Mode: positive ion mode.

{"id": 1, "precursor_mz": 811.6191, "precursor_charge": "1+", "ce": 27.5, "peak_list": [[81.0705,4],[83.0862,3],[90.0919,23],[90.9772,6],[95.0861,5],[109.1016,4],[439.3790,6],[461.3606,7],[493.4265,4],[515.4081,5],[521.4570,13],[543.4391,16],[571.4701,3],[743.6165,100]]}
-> Ion formula C49H88KO6+; adduct and structure open. Another ion of the same compound would help confirm this. Elutes at 17.2 min.

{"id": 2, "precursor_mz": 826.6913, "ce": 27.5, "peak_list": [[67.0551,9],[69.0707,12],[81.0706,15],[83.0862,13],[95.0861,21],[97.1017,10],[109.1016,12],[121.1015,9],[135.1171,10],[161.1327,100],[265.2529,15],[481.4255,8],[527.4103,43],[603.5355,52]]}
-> Best ion formula, uncertain: C52H92NO6+. Elutes at 17.3 min.
Peaks: 603.5355: C39H71O4+; 527.4103: C34H55O4+; 265.2529: C18H33O+; 161.1327: C12H17+; 109.1016: C8H13+; 97.1017: C7H13+; 95.0861: C7H11+; 83.0862: C6H11+; 81.0706: C6H9+; 69.0707: C5H9+; 67.0551: C5H7+

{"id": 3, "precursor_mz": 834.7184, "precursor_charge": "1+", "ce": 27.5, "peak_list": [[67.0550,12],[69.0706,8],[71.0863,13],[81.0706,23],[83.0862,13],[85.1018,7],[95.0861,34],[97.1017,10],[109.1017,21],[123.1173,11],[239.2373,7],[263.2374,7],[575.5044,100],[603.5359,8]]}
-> Best ion formula, uncertain: C51H96NO7+. Elutes at 17.4 min.
Peaks: 603.5359: C39H71O4+; 575.5044: C37H67O4+; 263.2374: C18H31O+; 239.2373: C16H31O+; 109.1017: C8H13+; 97.1017: C7H13+; 95.0861: C7H11+; 85.1018: C6H13+; 83.0862: C6H11+; 81.0706: C6H9+; 71.0863: C5H11+; 69.0706: C5H9+; 67.0550: C5H7+

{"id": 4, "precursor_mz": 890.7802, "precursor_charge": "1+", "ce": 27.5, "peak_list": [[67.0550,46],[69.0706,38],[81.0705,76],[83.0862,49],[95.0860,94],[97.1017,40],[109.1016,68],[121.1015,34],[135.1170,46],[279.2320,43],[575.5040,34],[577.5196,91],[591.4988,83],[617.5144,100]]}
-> Ion formula C55H104NO7+; adduct and structure open. Likely class: Glycerolipids. (p = 0.99). Elutes at 17.6 min.
Peaks: 577.5196: C37H69O4+; 575.5040: C37H67O4+; 109.1016: C8H13+; 97.1017: C7H13+; 95.0860: C7H11+; 83.0862: C6H11+; 81.0705: C6H9+; 69.0706: C5H9+; 67.0550: C5H7+

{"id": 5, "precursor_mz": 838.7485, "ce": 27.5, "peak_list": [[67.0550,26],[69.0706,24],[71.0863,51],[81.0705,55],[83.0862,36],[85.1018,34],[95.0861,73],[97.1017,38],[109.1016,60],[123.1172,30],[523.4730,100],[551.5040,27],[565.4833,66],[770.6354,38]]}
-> Best ion formula, uncertain: C51H100NO7+. The spectrum may be mixed. Elutes at 17.7 min.
Peaks: 565.4833: C35H65O5+; 551.5040: C35H67O4+; 523.4730: C33H63O4+; 109.1016: C8H13+; 97.1017: C7H13+; 95.0861: C7H11+; 85.1018: C6H13+; 83.0862: C6H11+; 81.0705: C6H9+; 71.0863: C5H11+; 69.0706: C5H9+; 67.0550: C5H7+

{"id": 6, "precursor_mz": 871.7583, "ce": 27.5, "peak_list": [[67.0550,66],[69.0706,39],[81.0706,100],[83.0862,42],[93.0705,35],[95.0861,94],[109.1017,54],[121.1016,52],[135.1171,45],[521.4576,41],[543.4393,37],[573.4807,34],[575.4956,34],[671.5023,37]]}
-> Ion formula C55H100NO6+; adduct and structure open. Likely class: Glycerolipids. What was isolated is the M+1 isotope of that ion. (p = 0.96). Elutes at 17.7 min.

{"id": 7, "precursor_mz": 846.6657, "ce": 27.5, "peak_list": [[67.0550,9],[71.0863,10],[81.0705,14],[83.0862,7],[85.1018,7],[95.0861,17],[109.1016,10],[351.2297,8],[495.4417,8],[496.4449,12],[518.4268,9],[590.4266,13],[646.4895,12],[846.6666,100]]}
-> Low-mass fragments fit 109.1016 C8H13+, 95.0861 C7H11+, 85.1018 C6H13+, 83.0862 C6H11+, 81.0705 C6H9+, 71.0863 C5H11+, 67.0550 C5H7+. Formula: undetermined. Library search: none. Elutes at 17.8 min.

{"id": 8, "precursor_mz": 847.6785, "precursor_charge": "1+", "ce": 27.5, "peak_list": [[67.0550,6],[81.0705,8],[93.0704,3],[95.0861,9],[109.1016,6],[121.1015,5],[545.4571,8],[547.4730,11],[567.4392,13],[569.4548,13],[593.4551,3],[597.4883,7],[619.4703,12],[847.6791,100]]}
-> Best ion formula, uncertain: C53H92NaO6+. Elutes at 17.9 min.
Peaks: 847.6791: precursor; 619.4703: C39H64NaO4+; 597.4883: C37H66NaO4+; 593.4551: C37H62NaO4+; 569.4548: C35H62NaO4+; 567.4392: C35H60NaO4+; 109.1016: C8H13+; 95.0861: C7H11+; 93.0704: C7H9+; 81.0705: C6H9+; 67.0550: C5H7+

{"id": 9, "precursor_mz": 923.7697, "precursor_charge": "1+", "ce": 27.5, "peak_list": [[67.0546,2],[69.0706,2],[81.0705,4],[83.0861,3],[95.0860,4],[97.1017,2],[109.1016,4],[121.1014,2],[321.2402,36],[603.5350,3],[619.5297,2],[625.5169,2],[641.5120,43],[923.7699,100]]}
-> Best ion formula, uncertain: C57H104NaO7+. Elutes at 18.0 min.

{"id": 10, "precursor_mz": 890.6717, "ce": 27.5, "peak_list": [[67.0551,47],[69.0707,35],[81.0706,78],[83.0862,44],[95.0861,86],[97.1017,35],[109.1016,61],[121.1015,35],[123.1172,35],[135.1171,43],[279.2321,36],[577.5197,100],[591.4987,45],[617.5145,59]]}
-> Low-mass fragments fit 109.1016 C8H13+, 97.1017 C7H13+, 95.0861 C7H11+, 83.0862 C6H11+, 81.0706 C6H9+, 69.0707 C5H9+, 67.0551 C5H7+. Formula: undetermined. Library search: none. The spectrum may be mixed. Elutes at 18.1 min.

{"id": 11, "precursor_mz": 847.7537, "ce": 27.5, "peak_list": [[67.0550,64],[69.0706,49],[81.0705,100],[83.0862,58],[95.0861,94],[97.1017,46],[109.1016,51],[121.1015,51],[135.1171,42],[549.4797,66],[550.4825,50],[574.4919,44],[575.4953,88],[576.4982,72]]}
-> Best ion formula, uncertain: C52H99N2O6+. Another ion of the same compound would help confirm this. (p = 0.89). Elutes at 18.3 min.
Peaks: 575.4953: C36H65NO4+•; 549.4797: C34H63NO4+•; 109.1016: C8H13+; 97.1017: C7H13+; 95.0861: C7H11+; 83.0862: C6H11+; 81.0705: C6H9+; 69.0706: C5H9+; 67.0550: C5H7+

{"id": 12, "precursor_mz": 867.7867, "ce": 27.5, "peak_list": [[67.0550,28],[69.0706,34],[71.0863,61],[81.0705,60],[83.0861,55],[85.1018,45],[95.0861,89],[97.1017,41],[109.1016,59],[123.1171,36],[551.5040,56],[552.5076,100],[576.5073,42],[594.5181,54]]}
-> C53H104NO7+; most likely C53H100O7 as [M+NH4]+. No structure assigned. Likely class: Glycerolipids. What was isolated is the M+1 isotope of that ion. (p = 0.87). Elutes at 18.8 min.

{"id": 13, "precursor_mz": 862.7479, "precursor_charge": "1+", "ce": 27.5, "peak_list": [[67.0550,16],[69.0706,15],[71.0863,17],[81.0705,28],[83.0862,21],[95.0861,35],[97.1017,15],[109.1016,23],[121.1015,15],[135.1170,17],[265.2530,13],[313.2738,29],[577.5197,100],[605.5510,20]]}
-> C53H100NO7+; most likely C53H96O7 as [M+NH4]+. No structure assigned. Likely class: Glycerolipids. (p = 0.89). Elutes at 18.8 min.
Peaks: 605.5510: C39H73O4+; 577.5197: C37H69O4+; 265.2530: C18H33O+; 109.1016: C8H13+; 97.1017: C7H13+; 95.0861: C7H11+; 83.0862: C6H11+; 81.0705: C6H9+; 71.0863: C5H11+; 69.0706: C5H9+; 67.0550: C5H7+

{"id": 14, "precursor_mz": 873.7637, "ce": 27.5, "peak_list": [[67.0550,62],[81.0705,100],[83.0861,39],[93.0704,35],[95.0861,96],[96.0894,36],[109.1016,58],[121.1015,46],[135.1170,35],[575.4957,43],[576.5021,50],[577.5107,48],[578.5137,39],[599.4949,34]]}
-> Best ion formula, uncertain: C54H101N2O6+. Another ion of the same compound would help confirm this. (p = 0.84). Elutes at 18.9 min.
Peaks: 599.4949: C38H65NO4+•; 577.5107: C36H67NO4+•; 576.5021: C36H66NO4+; 109.1016: C8H13+; 95.0861: C7H11+; 93.0704: C7H9+; 83.0861: C6H11+; 81.0705: C6H9+; 67.0550: C5H7+

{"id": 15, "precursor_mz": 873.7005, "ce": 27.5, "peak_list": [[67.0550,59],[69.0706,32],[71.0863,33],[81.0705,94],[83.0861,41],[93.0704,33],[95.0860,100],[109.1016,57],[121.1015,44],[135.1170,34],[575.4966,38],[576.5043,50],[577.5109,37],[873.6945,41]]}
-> Low-mass fragments fit 109.1016 C8H13+, 95.0860 C7H11+, 93.0704 C7H9+, 83.0861 C6H11+, 81.0705 C6H9+, 71.0863 C5H11+, 69.0706 C5H9+, 67.0550 C5H7+. Formula: undetermined. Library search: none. The spectrum may be mixed. Elutes at 19.0 min.

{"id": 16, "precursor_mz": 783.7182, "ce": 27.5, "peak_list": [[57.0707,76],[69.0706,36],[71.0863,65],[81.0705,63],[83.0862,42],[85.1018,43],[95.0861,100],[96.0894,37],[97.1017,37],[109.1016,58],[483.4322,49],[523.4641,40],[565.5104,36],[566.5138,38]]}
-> Best ion formula, uncertain: C47H95N2O6+. Another ion of the same compound would help confirm this. (p = 0.86). Elutes at 19.0 min.
Peaks: 109.1016: C8H13+; 97.1017: C7H13+; 95.0861: C7H11+; 85.1018: C6H13+; 83.0862: C6H11+; 81.0705: C6H9+; 71.0863: C5H11+; 69.0706: C5H9+; 57.0707: C4H9+

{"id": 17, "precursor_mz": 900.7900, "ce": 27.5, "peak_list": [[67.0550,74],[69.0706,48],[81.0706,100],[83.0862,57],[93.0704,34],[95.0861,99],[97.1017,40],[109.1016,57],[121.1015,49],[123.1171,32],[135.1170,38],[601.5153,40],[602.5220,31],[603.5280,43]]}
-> Low-mass fragments fit 109.1016 C8H13+, 97.1017 C7H13+, 95.0861 C7H11+, 93.0704 C7H9+, 83.0862 C6H11+, 81.0706 C6H9+, 69.0706 C5H9+, 67.0550 C5H7+. Formula: undetermined. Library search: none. Elutes at 19.2 min.

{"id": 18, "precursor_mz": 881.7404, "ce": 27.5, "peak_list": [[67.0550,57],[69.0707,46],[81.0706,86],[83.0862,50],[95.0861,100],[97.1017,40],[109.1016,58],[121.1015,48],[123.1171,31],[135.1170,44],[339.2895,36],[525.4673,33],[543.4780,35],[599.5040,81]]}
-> Low-mass fragments fit 109.1016 C8H13+, 97.1017 C7H13+, 95.0861 C7H11+, 83.0862 C6H11+, 81.0706 C6H9+, 69.0707 C5H9+, 67.0550 C5H7+. Formula: undetermined. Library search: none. Elutes at 19.5 min.

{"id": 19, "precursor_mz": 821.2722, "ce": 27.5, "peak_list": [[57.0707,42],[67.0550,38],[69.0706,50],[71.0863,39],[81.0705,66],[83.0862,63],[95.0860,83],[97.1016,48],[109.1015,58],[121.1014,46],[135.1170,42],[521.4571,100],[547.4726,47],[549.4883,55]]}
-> Low-mass fragments fit 109.1015 C8H13+, 97.1016 C7H13+, 95.0860 C7H11+, 83.0862 C6H11+, 81.0705 C6H9+, 71.0863 C5H11+, 69.0706 C5H9+, 67.0550 C5H7+, 57.0707 C4H9+. Formula: undetermined. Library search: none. The spectrum may be mixed. Elutes at 19.5 min.

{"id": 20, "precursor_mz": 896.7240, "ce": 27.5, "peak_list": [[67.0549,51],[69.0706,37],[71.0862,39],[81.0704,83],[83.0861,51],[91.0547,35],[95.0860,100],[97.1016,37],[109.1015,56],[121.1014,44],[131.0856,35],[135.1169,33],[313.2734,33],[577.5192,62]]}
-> Low-mass fragments fit 131.0856 C10H11+, 109.1015 C8H13+, 97.1016 C7H13+, 95.0860 C7H11+, 91.0547 C7H7+, 83.0861 C6H11+, 81.0704 C6H9+, 71.0862 C5H11+, 69.0706 C5H9+, 67.0549 C5H7+. Commonly read as 91.0547 (benzyl or tropylium), though other structures fit. Formula: undetermined. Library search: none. The spectrum may be mixed. Elutes at 19.6 min.

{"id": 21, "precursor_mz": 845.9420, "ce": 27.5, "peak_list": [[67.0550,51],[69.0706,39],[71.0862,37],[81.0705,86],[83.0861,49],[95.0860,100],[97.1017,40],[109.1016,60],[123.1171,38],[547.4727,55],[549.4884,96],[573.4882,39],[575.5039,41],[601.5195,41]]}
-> Low-mass fragments fit 109.1016 C8H13+, 97.1017 C7H13+, 95.0860 C7H11+, 83.0861 C6H11+, 81.0705 C6H9+, 71.0862 C5H11+, 69.0706 C5H9+, 67.0550 C5H7+. Formula: undetermined. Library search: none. The spectrum may be mixed. Elutes at 19.6 min.

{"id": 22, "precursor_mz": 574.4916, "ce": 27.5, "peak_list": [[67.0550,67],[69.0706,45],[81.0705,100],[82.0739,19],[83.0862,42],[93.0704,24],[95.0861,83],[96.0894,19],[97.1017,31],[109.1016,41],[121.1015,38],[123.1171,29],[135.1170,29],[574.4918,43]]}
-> Low-mass fragments fit 109.1016 C8H13+, 97.1017 C7H13+, 95.0861 C7H11+, 93.0704 C7H9+, 83.0862 C6H11+, 81.0705 C6H9+, 69.0706 C5H9+, 67.0550 C5H7+. Formula: undetermined. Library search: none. Elutes at 19.6 min.

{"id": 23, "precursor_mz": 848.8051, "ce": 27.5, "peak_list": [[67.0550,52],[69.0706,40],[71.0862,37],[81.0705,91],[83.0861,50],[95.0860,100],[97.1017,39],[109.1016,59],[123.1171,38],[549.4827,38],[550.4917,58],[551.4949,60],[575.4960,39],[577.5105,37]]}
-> Low-mass fragments fit 109.1016 C8H13+, 97.1017 C7H13+, 95.0860 C7H11+, 83.0861 C6H11+, 81.0705 C6H9+, 71.0862 C5H11+, 69.0706 C5H9+, 67.0550 C5H7+. Formula: undetermined. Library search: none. The spectrum may be mixed. Elutes at 19.7 min.

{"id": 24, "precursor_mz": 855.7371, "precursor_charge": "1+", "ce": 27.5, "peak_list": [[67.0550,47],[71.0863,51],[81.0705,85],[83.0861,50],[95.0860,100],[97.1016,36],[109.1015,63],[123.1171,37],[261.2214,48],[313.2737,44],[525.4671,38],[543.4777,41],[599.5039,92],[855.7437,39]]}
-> Low-mass fragments fit 109.1015 C8H13+, 97.1016 C7H13+, 95.0860 C7H11+, 83.0861 C6H11+, 81.0705 C6H9+, 71.0863 C5H11+, 67.0550 C5H7+. Formula: undetermined. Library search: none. Elutes at 19.7 min.

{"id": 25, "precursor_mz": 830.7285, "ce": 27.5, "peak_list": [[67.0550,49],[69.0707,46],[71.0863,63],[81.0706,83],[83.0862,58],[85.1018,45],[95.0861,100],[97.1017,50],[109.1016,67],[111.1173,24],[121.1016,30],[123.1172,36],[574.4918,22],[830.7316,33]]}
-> Best ion formula, uncertain: C53H97O6+. Elutes at 19.8 min.

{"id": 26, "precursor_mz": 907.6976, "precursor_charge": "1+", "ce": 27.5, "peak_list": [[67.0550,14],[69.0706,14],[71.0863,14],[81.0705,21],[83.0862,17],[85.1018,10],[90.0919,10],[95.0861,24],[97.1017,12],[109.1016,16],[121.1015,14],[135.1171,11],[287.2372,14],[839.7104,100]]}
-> Low-mass fragments fit 109.1016 C8H13+, 97.1017 C7H13+, 95.0861 C7H11+, 90.0919 C4H12NO+, 85.1018 C6H13+, 83.0862 C6H11+, 81.0705 C6H9+, 71.0863 C5H11+, 69.0706 C5H9+, 67.0550 C5H7+. Formula: undetermined. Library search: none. Elutes at 20.0 min.

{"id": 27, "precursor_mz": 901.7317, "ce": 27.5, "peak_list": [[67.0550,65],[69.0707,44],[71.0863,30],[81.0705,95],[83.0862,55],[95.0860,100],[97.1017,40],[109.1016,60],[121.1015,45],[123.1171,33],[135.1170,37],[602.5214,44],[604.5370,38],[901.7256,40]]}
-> Best ion formula, uncertain: C57H98NaO6+. The spectrum may be mixed. Elutes at 20.1 min.
Peaks: 901.7256: precursor; 109.1016: C8H13+; 97.1017: C7H13+; 95.0860: C7H11+; 83.0862: C6H11+; 81.0705: C6H9+; 71.0863: C5H11+; 69.0707: C5H9+; 67.0550: C5H7+

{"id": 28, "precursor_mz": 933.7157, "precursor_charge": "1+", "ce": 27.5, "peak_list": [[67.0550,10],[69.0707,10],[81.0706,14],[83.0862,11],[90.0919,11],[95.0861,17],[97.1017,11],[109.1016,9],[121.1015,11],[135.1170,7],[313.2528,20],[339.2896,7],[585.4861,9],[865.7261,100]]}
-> Best ion formula, uncertain: C57H98NaO8+. This spectrum alone may not be enough to confirm it. Elutes at 20.2 min.

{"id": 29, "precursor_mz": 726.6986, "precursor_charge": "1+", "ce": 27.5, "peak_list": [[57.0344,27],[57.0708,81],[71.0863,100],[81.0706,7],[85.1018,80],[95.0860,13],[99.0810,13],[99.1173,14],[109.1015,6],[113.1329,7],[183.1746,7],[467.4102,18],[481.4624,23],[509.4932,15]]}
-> Best ion formula, uncertain: C45H92NO5+. Elutes at 20.2 min.
Peaks: 481.4624: C31H61O3+; 183.1746: C12H23O+; 113.1329: C8H17+; 109.1015: C8H13+; 99.1173: C7H15+; 99.0810: C6H11O+; 95.0860: C7H11+; 85.1018: C6H13+; 81.0706: C6H9+; 71.0863: C5H11+; 57.0708: C4H9+; 57.0344: C3H5O+

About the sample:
Organism: Homo sapiens
MS platform: Thermo Q Exactive Orbitrap
Material: adipose tissue
Clinical group: healthy
Extract: hexane phase (neutral lipids)
Run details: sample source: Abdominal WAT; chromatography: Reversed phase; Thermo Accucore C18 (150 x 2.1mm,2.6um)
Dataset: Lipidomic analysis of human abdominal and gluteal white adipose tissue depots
